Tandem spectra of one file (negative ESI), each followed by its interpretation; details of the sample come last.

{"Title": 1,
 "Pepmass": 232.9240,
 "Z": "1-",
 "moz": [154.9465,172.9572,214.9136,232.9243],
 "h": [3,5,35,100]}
Likely inorganic or metal-containing ion. Estimated probability 0.80. RT 38 s. Energy setting: 30.

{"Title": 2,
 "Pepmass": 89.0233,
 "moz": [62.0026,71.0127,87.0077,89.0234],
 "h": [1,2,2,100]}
Ion C3H5O3-, likely [M-H]- of C3H6O3; structure open. RT 38 s. Energy setting: 30.

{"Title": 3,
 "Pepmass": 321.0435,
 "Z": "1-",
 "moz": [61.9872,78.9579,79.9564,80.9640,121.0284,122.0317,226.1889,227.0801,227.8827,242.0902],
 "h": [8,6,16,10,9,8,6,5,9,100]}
Composition C15H13O6S-; not identified further. A better scan would help confirm this. Much of the strong signal is not assigned to this ion. RT 38 s. Energy setting: 30.

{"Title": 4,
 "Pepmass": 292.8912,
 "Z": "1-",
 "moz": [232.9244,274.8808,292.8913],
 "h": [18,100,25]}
Likely inorganic or metal-containing ion. A better scan would help confirm this. Estimated probability 0.78. RT 40 s. Energy setting: 30.

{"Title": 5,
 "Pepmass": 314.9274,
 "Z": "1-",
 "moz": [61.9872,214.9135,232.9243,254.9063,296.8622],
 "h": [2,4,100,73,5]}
Likely inorganic or metal-containing ion. Estimated probability 0.80. RT 41 s. Energy setting: 30.

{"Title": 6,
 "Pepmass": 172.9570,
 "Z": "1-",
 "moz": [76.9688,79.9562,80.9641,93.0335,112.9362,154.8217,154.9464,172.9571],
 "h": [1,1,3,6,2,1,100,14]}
Likely inorganic or metal-containing ion. Estimated probability 0.80. RT 41 s. Energy setting: 30.

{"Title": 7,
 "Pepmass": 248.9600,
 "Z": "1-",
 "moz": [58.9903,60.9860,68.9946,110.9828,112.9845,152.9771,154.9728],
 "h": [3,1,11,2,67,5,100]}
Likely inorganic or metal-containing ion. Estimated probability 0.80. RT 41 s. Energy setting: 30.

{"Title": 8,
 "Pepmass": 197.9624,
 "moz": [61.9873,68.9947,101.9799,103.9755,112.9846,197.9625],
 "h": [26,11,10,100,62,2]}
Likely inorganic or metal-containing ion. Estimated probability 0.80. RT 41 s. Energy setting: 30.

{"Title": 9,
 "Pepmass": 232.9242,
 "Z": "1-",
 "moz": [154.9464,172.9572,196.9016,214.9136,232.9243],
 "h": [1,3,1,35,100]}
Likely inorganic or metal-containing ion. Estimated probability 0.80. RT 41 s. Energy setting: 30.

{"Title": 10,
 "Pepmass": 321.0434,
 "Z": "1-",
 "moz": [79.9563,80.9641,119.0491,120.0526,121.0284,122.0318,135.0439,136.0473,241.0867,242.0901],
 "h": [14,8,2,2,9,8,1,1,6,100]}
Ion C15H13O6S-, likely [M-H]- of C15H14O6S; structure open. Much of the strong signal is not assigned to this ion. RT 42 s. Energy setting: 30.

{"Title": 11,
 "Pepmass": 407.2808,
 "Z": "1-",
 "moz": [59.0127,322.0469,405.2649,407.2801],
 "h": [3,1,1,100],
 "annotation": ["C2H3O2-","","","precursor"]}
Ion formula probably C24H39O5-. Estimated probability 0.87. RT 42 s. Energy setting: 30.

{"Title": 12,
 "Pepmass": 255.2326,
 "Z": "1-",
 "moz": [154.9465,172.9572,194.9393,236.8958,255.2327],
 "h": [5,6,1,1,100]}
Ion C16H31O2-, likely [M-H]- of C16H32O2; structure open. RT 43 s. Energy setting: 30.

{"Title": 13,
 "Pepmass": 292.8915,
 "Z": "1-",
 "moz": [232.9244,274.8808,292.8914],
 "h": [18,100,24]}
Likely inorganic or metal-containing ion. A better scan would help confirm this. Estimated probability 0.78. RT 44 s. Energy setting: 30.

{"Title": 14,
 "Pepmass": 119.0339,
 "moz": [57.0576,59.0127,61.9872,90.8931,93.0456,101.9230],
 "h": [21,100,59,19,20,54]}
Possibly a dimer of the ion at 59.0127. Neutral losses: C2H4O2 to 59.0127. No confident formula. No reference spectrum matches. RT 44 s. Energy setting: 30.

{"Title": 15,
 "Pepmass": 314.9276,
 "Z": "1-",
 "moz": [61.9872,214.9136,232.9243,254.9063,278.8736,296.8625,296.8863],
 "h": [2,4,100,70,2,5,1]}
Likely inorganic or metal-containing ion. Estimated probability 0.80. RT 44 s. Energy setting: 30.

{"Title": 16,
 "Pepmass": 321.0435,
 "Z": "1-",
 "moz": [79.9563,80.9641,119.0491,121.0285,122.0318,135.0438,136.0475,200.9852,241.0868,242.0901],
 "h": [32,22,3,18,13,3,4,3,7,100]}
Ion C15H13O6S-, likely [M-H]- of C15H14O6S; structure open. Much of the strong signal is not assigned to this ion. RT 45 s. Energy setting: 30.

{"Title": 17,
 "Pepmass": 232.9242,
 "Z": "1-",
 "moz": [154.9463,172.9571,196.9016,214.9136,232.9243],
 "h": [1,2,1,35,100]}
Likely inorganic or metal-containing ion. Estimated probability 0.80. RT 45 s. Energy setting: 30.

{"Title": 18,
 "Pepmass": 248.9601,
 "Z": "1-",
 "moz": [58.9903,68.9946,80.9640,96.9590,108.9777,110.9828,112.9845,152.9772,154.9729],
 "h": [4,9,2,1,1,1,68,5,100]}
Likely inorganic or metal-containing ion. Estimated probability 0.80. RT 45 s. Energy setting: 30.

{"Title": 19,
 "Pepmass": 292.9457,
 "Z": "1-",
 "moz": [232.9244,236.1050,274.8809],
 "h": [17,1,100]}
Likely inorganic or metal-containing ion. Estimated probability 0.80. The spectrum may be mixed. RT 45 s. Energy setting: 30.

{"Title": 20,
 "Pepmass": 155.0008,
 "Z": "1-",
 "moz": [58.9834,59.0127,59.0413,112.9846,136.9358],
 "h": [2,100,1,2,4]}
Ranked ion formulas (unconfirmed): C3H7O5S- (62% of fragment height). Top candidate: [M-H]- of C3H8O5S. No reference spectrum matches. RT 47 s. Energy setting: 30.

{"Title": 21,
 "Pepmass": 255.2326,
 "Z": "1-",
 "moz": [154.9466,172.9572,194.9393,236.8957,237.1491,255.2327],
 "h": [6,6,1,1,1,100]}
Ion C16H31O2-, likely [M-H]- of C16H32O2; structure open. RT 47 s. Energy setting: 30.

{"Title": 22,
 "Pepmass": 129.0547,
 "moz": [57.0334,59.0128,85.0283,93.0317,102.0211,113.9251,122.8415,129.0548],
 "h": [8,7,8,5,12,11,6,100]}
Composition C6H9O3-; not identified further. RT 47 s. Energy setting: 30.

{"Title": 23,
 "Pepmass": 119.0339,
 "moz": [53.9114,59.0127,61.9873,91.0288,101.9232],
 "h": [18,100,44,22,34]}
Possibly a dimer of the ion at 59.0127. Neutral losses: C2H4O2 to 59.0127. No confident formula. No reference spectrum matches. RT 47 s. Energy setting: 30.

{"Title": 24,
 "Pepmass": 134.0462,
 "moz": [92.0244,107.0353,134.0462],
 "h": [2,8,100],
 "annotation": ["C4H2N3-","C4H3N4-","precursor"]}
Ion formula probably C5H4N5-. A better scan would help confirm this. Estimated probability 0.90. RT 48 s. Energy setting: 30.

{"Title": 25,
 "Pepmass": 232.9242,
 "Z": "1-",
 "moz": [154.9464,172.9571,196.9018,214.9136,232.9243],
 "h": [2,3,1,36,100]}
Likely inorganic or metal-containing ion. Estimated probability 0.80. RT 49 s. Energy setting: 30.

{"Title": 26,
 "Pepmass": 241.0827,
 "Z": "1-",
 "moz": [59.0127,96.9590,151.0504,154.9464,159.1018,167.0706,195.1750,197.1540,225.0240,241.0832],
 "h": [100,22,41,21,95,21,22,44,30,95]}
Tentatively Thymidine, Cc1cn(C2CC(O)C(CO)O2)c(=O)[nH]c1=O (C10H14N2O5, [M-H]-). The spectrum may be mixed. RT 49 s. Energy setting: 30.

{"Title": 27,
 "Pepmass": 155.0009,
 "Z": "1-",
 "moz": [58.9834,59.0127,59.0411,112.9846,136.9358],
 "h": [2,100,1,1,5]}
Ranked ion formulas (unconfirmed): C3H7O5S- (63% of fragment height). Top candidate: [M-H]- of C3H8O5S. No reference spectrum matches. RT 50 s. Energy setting: 30.

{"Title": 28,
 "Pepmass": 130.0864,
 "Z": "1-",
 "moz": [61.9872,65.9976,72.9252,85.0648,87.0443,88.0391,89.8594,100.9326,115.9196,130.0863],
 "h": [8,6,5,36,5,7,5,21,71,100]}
Ion formula probably C6H12NO2-. The spectrum may be mixed. RT 50 s. Energy setting: 30.

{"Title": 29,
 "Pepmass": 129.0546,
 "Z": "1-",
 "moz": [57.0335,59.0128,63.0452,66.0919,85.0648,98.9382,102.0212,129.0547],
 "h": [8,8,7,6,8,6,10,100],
 "annotation": ["C3H5O-","C2H3O2-","C2H7O2-","","C5H9O-","","","precursor"]}
Ion formula probably C6H9O3-. A better scan would help confirm this. Estimated probability 0.88. RT 50 s. Energy setting: 30.

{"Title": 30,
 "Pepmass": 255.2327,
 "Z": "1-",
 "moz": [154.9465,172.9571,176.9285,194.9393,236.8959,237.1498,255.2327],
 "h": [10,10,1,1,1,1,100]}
Ion C16H31O2-, likely [M-H]- of C16H32O2; structure open. RT 51 s. Energy setting: 30.

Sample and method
Organism or sample type: Mus musculus
Instrument: Thermo Q Exactive HF-X Orbitrap
Study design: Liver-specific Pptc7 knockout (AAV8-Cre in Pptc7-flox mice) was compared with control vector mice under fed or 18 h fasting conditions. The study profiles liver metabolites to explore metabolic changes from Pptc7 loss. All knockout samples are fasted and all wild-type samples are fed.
Sample metadata: genotype: hepatic Pptc7 knockout; material: Liver; extract: acetonitrile/methanol/water 4/4/2; method: HILIC negative mode; treatment: fasting 18 h
Dataset: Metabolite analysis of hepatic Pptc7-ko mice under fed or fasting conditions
